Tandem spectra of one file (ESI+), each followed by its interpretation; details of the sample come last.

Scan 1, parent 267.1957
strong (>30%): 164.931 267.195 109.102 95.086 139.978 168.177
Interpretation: Ion formula C16H27O3+; adduct and structure open. A better scan would help confirm this. Retention 21.8 min. Energy setting: 25.

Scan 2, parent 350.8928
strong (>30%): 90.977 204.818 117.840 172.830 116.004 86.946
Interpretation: Reads as inorganic or metal-containing ion. Retention 21.8 min. Energy setting: 25.

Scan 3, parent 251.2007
strong (>30%): 251.201 [C16H27O2+ precursor] 241.988 215.178
medium (5-30%): 233.191 [C16H25O+ (loss of H2O)] 95.086 [C7H11+] 223.977 93.071 [C7H9+] 121.102 [C9H13+] 133.101 [C10H13+] 119.086 [C9H11+] 113.096 [C7H13O+] 81.071 [C6H9+] 95.050 [C6H7O+] 97.065 [C6H9O+] 145.102 149.132 127.111 [C8H15O+] 135.081 [C9H11O+] 137.096 [C9H13O+] 107.086 [C8H11+] 127.039 109.102 [C8H13+] 135.117 [C10H15+] 79.055 [C6H7+] 84.070 99.081 [C6H11O+] 149.096 [C10H13O+]
Interpretation: Ion formula C16H27O2+; adduct and structure open. Retention 21.9 min. Energy setting: 25.

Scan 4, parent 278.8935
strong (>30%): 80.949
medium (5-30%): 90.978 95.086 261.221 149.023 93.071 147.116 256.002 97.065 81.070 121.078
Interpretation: Reads as inorganic or metal-containing ion. A better scan would help confirm this. The spectrum may be mixed. Retention 21.9 min. Energy setting: 25.

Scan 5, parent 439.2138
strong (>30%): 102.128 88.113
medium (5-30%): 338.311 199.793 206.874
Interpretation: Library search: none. Formula: undetermined. Low-mass fragments fit 102.128 C6H16N+, 88.113 C5H14N+. Retention 21.8 min. Energy setting: 25.

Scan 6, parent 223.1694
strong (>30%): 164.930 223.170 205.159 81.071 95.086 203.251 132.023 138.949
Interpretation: Tentative composition C14H23O2+. A better scan would help confirm this. The spectrum may be mixed. Retention 21.9 min. Energy setting: 25.

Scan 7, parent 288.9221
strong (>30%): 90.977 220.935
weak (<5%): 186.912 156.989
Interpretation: Reads as inorganic or metal-containing ion. Retention 21.8 min. Energy setting: 25.

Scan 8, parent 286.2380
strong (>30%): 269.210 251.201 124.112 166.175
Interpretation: Ion formula C16H32NO3+; adduct and structure open. Retention 21.9 min. Energy setting: 25.

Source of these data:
Mass spectrometer: Thermo Q Exactive Orbitrap
This injection: run type: pooled QC; method: positive ion mode; material: Renal cancer cells (RCC4); chromatography: Reversed phase; ACQUITY UPLC CSH C18 (150 x 2.1mm,1.7um); sample source: Renal cancer cells (RCC4) Factor Value[Ion
Dataset: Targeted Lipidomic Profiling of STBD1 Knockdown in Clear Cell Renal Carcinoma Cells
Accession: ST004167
